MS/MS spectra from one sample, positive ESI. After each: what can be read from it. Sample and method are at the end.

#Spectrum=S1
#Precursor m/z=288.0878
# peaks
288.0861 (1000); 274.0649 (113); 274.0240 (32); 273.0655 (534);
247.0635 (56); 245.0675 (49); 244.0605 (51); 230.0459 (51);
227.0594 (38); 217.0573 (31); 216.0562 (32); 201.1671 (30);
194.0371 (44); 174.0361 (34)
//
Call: Best ion formula, uncertain: C15H14NO5+. A better scan would help confirm this. Observed at 4.2 min.

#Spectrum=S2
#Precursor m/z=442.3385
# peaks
440.6514 (69); 426.3126 (256); 425.3125 (1000) C21H45O8+ loss of NH3; 424.1122 (62);
309.2174 (135); 306.0882 (58); 291.2193 (103); 273.1648 (58);
251.1859 (99) C12H27O5+ loss of C9H21NO3; 233.1746 (325) C12H25O4+; 189.0822 (58); 175.1319 (277) C9H19O3+;
118.0946 (71); 117.0890 (617) C6H13O2+
//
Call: Best ion formula, uncertain: C21H48NO8+. This ion alone may not settle the call. (p = 0.72). Observed at 4.2 min.

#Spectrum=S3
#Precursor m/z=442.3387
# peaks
442.3374 (136) precursor; 426.3251 (236); 426.2853 (114); 425.3091 (1000) C21H45O8+ loss of NH3;
309.2342 (125); 251.1819 (86); 233.1735 (281) C12H25O4+; 230.0628 (89);
203.1035 (94); 200.0470 (97); 176.1398 (108); 175.1310 (464) C9H19O3+;
118.0917 (75); 117.0884 (892)
//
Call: Best ion formula, uncertain: C21H48NO8+. This ion alone may not settle the call. (p = 0.71). Observed at 4.2 min.

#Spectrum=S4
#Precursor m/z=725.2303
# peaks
725.2200 (163) precursor; 519.1910 (42); 421.1436 (52); 420.1375 (401);
419.1339 (1000); 404.1036 (97); 390.0874 (76); 389.0905 (266) C12H21O14+;
374.0675 (47); 367.2426 (88) C28H31+; 361.0911 (132) C18H17O8+; 145.0465 (42)
//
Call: Tentatively Natsudaidain 3-(4-O-3-hydroxy-3-methylglutaroylglucoside), COc1ccc(-c2oc3c(OC)c(OC)c(OC)c(OC)c3c(=O)c2OC2OC(CO)C(OC(=O)CC(C)(O)CC(=O)O)C(O)C2O)cc1OC or a related isomer (C33H40O18, [M+H]+). Likely class: Flavonoids. (p = 0.52). Observed at 4.1 min.
Candidates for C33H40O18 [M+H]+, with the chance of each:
Natsudaidain 3-(4-O-3-hydroxy-3-methylglutaroylglucoside), COc1ccc(-c2oc3c(OC)c(OC)c(OC)c(OC)c3c(=O)c2OC2OC(CO)C(OC(=O)CC(C)(O)CC(=O)O)C(O)C2O)cc1OC (0.43)
COc1ccc(-c2oc3c(OC)c(OC)c(OC)c(OC)c3c(=O)c2OC2OC(COC(=O)CC(C)(O)CC(=O)O)C(O)C(O)C2O)cc1OC (0.36)
other (0.21)

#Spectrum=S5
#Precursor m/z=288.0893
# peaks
288.0876 (1000) precursor; 274.0647 (125); 273.0648 (900); 272.9292 (49);
270.9974 (44); 245.0683 (80); 235.0946 (36); 233.1528 (38);
230.0354 (38); 227.0633 (51); 216.0724 (51); 167.0349 (36) C8H7O4+ loss of C7H7NO;
150.0779 (36); 124.1132 (44)
//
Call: Likely formula C15H13NO5 ([M+H]+, ion C15H14NO5+). A better scan would help confirm this. (p = 0.93). Observed at 4.2 min.

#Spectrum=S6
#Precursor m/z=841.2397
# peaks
750.5807 (210); 590.3312 (195); 433.1483 (215) C22H25O9+; 393.1038 (170) C15H21O12+;
391.1048 (1000) C12H23O14+; 354.1146 (180); 342.3093 (185); 331.1393 (155) C15H23O8+;
307.1052 (235); 267.2015 (165); 231.0649 (245) C13H11O4+; 145.1043 (210);
145.0467 (740); 127.0386 (455) C6H7O3+
//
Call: Best ion formula, uncertain: C37H45O22+. A better scan would help confirm this. (p = 0.79). Observed at 4.1 min.

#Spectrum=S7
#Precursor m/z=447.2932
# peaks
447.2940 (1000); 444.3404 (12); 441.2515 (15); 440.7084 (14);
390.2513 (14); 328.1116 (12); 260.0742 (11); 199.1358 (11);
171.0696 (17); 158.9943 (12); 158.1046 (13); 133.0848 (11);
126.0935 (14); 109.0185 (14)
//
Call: Best ion formula, uncertain: C21H44NaO8+. This ion alone may not settle the call. Observed at 4.2 min.

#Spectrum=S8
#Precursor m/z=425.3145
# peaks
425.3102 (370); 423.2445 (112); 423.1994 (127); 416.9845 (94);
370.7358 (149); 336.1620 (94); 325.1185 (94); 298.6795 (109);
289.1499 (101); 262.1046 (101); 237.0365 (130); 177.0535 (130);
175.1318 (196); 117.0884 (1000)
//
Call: Best ion formula, uncertain: C21H45O8+. A better scan would help confirm this. Some main peaks are unassigned, so the spectrum may be mixed. Observed at 4.2 min.

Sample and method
Organism or sample type: Citrus sinensis
Acquired on: maXis 4G
Study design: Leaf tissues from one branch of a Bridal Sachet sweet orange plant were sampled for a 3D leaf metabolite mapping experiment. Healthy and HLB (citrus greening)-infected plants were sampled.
Material: leaf
Extract: ethanol (100%)
Study: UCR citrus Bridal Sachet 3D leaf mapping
Tags: citrus, orange, HLB, greening, leaf
